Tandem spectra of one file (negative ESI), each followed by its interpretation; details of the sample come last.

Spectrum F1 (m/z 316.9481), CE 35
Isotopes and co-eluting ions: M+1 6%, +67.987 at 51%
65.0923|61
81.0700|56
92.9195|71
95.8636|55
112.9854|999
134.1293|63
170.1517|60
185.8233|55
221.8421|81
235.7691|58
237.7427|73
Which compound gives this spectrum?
Reads as inorganic or metal-containing ion. This scan alone may not settle the call. Estimated probability 0.78. Retention time: 6.1 min.

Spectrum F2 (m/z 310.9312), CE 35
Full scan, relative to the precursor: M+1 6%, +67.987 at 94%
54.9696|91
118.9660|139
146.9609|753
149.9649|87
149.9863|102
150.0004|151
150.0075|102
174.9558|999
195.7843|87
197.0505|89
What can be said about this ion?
Reads as inorganic or metal-containing ion. Estimated probability 0.80. Retention time: 6.1 min.

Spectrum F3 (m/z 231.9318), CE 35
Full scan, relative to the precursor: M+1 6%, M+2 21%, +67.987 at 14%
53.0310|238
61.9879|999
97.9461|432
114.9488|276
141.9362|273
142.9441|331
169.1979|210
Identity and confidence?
Reads as inorganic or metal-containing ion. Estimated probability 0.80. Retention time: 6.1 min.

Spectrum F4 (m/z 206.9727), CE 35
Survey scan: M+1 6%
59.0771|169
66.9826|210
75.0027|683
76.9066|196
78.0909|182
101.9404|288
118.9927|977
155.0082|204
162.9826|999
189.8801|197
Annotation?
Reads as inorganic or metal-containing ion. This scan alone may not settle the call. Estimated probability 0.78. Retention time: 6.1 min.

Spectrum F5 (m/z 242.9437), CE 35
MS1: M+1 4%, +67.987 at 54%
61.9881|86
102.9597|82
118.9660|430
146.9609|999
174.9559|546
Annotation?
Reads as inorganic or metal-containing ion. This scan alone may not settle the call. Estimated probability 0.78. Retention time: 6.1 min.

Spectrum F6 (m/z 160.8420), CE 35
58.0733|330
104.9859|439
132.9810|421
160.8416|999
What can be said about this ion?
Reads as inorganic or metal-containing ion. This scan alone may not settle the call. Estimated probability 0.78. Retention time: 6.1 min.

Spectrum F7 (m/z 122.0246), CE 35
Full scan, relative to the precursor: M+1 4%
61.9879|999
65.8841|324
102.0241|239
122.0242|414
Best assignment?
Tentative composition C6H4NO2-. This scan alone may not settle the call. Some main peaks are unassigned, so the spectrum may be mixed. Retention time: 6.1 min.

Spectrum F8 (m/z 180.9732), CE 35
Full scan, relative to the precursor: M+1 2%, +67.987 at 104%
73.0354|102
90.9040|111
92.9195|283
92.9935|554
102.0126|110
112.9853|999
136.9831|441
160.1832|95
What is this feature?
Likely Trifluoroacetic acid, O=C(O)C(F)(F)F (C2HF3O2, [M-H+HCOONa]-). Another ion of the same compound would help confirm this. Estimated probability 0.73. Retention time: 6.1 min.
Peak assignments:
  112.9853 = C2F3O2- (loss of CHNaO2)
  136.9831 = C2HF3NaO2- (loss of CO2)

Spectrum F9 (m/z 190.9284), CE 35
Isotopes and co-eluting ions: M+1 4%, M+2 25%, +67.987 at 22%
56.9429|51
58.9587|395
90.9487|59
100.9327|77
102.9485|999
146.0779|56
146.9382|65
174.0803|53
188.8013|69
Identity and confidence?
Reads as inorganic or metal-containing ion. Estimated probability 0.80. Retention time: 6.1 min.

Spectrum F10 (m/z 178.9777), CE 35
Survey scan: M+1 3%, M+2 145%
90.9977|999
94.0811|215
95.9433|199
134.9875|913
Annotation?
Reads as inorganic or metal-containing ion. This scan alone may not settle the call. Estimated probability 0.78. Retention time: 6.1 min.

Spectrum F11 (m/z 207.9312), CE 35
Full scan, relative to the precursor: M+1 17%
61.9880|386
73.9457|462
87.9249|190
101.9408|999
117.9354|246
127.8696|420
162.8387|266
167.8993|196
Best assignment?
Reads as inorganic or metal-containing ion. Estimated probability 0.80. Retention time: 6.2 min.

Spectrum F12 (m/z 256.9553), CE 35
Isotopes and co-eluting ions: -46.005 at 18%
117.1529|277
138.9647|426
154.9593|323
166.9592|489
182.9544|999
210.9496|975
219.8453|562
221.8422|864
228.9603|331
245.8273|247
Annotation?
Reads as inorganic or metal-containing ion. Estimated probability 0.80. Retention time: 6.2 min.

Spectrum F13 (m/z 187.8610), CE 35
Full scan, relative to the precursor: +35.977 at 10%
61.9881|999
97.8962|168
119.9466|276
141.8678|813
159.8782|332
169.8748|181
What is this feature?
Reads as inorganic or metal-containing ion. Estimated probability 0.80. Retention time: 6.2 min.

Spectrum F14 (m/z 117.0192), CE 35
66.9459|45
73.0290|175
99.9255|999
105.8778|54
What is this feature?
Composition C4H5O4-; not identified further. Some main peaks are unassigned, so the spectrum may be mixed. The spectrum may be mixed. Retention time: 6.2 min.

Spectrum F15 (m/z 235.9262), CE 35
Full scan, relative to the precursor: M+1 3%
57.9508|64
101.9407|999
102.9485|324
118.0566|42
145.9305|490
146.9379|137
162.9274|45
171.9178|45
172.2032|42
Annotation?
Reads as inorganic or metal-containing ion. Estimated probability 0.80. Retention time: 6.2 min.

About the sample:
Organism: Vibrio cholerae
MS platform: Thermo Fusion Orbitrap
Study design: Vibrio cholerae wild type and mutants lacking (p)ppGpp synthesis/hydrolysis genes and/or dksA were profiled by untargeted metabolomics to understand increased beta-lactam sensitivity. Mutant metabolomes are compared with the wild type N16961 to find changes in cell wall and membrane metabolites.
Method: rp neg
Material: bacterial cells
Strain: N16961 background
Run details: sample source: Bacterial origin; factor: mutanat
Data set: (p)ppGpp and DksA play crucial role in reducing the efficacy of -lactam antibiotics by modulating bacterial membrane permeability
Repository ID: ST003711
